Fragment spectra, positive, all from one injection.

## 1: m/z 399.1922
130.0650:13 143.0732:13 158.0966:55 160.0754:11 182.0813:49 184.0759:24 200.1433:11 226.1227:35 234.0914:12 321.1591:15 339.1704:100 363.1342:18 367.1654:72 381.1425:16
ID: Low-mass fragments fit 158.0966 C11H12N+, 130.0650 C9H8N+. Ranked ion formulas (unconfirmed): C22H27N2O5+ 0.19. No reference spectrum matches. RT = 11.9 min

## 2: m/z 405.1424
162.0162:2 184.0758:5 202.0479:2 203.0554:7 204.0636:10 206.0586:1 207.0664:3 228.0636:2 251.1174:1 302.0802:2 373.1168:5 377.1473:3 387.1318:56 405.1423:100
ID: Ion C21H22N2NaO5+, likely [M+Na]+ of C21H22N2O5; structure open. RT = 12.1 min.
Peaks:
162.0162 C6H5NNaO3+
184.0758 C12H10NO+
203.0554 C9H10NNaO3+•
204.0636 C9H11NNaO3+
207.0664 C11H11O4+
373.1168 C20H18N2NaO4+ loss of CH4O
377.1473 C20H22N2NaO4+ loss of CO
387.1318 C21H20N2NaO4+ loss of H2O
405.1423 precursor

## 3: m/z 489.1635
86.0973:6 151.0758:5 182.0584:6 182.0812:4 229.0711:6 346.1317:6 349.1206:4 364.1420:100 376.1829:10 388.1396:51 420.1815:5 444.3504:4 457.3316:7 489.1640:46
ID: Ion formula probably C25H26N2NaO7+. A better scan would help confirm this. RT = 11.5 min.
Peaks:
86.0973 C5H12N+
151.0758 C9H11O2+
182.0584 C10H9NNaO+
182.0812 C9H12NO3+
229.0711 C10H13O6+
349.1206 C23H18NaO2+
364.1420 C21H20N2O4+•
388.1396 C20H22NO7+
420.1815 C25H26NO5+ loss of NNaO2
489.1640 precursor

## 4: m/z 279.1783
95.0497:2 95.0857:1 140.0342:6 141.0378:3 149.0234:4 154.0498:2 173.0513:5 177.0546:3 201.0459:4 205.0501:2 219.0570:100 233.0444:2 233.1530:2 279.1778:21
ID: The ion is C16H24NO3+. What was isolated is the M+1 isotope of that ion. RT = 11.9 min

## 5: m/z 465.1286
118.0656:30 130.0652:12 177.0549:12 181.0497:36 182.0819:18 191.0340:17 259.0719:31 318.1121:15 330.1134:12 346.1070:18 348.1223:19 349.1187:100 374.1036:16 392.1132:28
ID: Low-mass fragments fit 130.0652 C9H8N+, 118.0656 C8H8N+. Ranked ion formulas (unconfirmed): C16H25N4O10S+ 0.10. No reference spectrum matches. RT = 11.7 min

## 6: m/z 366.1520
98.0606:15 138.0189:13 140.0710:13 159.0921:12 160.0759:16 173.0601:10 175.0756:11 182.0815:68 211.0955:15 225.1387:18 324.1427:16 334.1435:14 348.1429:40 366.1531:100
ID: Ion formula probably C16H25NNaO7+. RT = 11.5 min.
Peaks:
98.0606 C5H8NO+
138.0189 C6H4NO3+
140.0710 C7H10NO2+
160.0759 C10H10NO+
173.0601 C11H9O2+
175.0756 C11H11O2+
182.0815 C9H12NO3+
211.0955 C9H16NaO4+
324.1427 C14H23NNaO6+ loss of C2H2O
348.1429 C16H23NNaO6+ loss of H2O
366.1531 precursor

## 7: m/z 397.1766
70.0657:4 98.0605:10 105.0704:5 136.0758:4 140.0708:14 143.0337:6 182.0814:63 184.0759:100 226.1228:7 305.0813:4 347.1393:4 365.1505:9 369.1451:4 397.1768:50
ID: Low-mass fragments fit 140.0708 C7H10NO2+, 98.0605 C5H8NO+. Ranked ion formulas (unconfirmed): C22H25N2O5+ 0.21. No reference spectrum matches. RT = 12.0 min

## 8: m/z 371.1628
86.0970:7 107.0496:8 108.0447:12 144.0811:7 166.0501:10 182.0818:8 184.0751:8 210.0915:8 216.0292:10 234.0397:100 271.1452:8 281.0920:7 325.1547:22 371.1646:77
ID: Low-mass fragments fit 144.0811 C10H10N+, 108.0447 C6H6NO+, 107.0496 C7H7O+, 86.0970 C5H12N+. No formula scored well. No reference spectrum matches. RT = 11.9 min

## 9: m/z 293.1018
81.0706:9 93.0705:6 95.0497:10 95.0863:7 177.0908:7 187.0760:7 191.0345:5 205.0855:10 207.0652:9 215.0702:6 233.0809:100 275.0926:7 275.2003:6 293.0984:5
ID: [M+H]+ of C15H16O6; a weak lead is LL-Z1640-6, COc1cc(O)c2c(=O)oc(CC(O)CC(C)=O)cc2c1 or something close to it. RT = 12.0 min.
Peaks:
81.0706 C6H9+
93.0705 C7H9+
95.0497 C6H7O+
95.0863 C7H11+
177.0908 C11H13O2+
187.0760 C12H11O2+
191.0345 C10H7O4+
205.0855 C12H13O3+ loss of C3H4O3
207.0652 C11H11O4+ loss of C4H6O2
215.0702 C13H11O3+ loss of C2H6O3
233.0809 C13H13O4+ loss of C2H4O2
275.0926 C15H15O5+ loss of H2O
Candidates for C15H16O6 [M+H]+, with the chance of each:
0.17 LL-Z1640-6, COc1cc(O)c2c(=O)oc(CC(O)CC(C)=O)cc2c1
0.10 Lunatinin C/D, CC(=O)CC(O)Cc1cc2cc(O)c(C)c(O)c2c(=O)o1
0.73 other

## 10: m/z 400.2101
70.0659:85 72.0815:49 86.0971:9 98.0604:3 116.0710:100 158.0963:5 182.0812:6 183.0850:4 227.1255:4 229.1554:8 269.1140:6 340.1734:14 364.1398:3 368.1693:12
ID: Low-mass fragments fit 116.0710 C5H10NO2+, 86.0971 C5H12N+, 72.0815 C4H10N+, 70.0659 C4H8N+. Commonly read as 70.0659 (proline immonium), though other structures fit. No formula scored well. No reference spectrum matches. RT = 11.9 min

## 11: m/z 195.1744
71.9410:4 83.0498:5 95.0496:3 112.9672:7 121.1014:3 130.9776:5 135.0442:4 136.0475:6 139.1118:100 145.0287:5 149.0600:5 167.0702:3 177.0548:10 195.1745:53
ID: Ion C13H23O+, likely [M+H]+ of C13H22O; structure open. RT = 12.1 min.
Peaks:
83.0498 C5H7O+
139.1118 C9H15O+ loss of C4H8
195.1745 precursor

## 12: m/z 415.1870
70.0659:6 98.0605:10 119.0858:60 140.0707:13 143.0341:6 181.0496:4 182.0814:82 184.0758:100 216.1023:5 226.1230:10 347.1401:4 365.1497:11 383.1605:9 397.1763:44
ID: Ranked ion formulas (unconfirmed): C22H27N2O6+ 0.72. Top candidate: [M+H]+ of C22H26N2O6. Under C22H27N2O6+: fragments: 397.1763 C22H25N2O5+, 383.1605 C21H23N2O5+, 365.1497 C21H21N2O4+, 347.1401 C21H19N2O3+, 226.1230 C15H16NO+, 216.1023 C13H14NO2+, 184.0758 C12H10NO+, 182.0814 C9H12NO3+, 181.0496 C9H9O4+, 143.0341 C6H7O4+, 140.0707 C7H10NO2+, 119.0858 C9H11+, 98.0605 C5H8NO+, 70.0659 C4H8N+. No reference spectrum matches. RT = 12.0 min

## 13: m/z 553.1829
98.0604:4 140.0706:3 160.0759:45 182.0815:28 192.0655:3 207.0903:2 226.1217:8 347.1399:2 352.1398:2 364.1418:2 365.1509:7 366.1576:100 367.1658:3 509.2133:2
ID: No formula scored well. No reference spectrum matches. RT = 11.5 min

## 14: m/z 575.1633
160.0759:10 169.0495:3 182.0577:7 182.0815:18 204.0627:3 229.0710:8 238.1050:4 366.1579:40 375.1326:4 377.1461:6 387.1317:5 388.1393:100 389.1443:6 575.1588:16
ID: Ranked ion formulas (unconfirmed): C28H28N2NaO10+ 0.26. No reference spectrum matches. RT = 12.1 min

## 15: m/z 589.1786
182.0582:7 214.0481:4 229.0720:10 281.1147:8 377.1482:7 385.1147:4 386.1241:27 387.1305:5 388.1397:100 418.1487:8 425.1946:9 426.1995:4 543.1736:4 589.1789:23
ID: Ranked ion formulas (unconfirmed): C29H30N2NaO10+ 0.18. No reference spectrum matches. RT = 12.1 min

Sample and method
Instrument: Q Exactive
Sample: run type: blank
Project: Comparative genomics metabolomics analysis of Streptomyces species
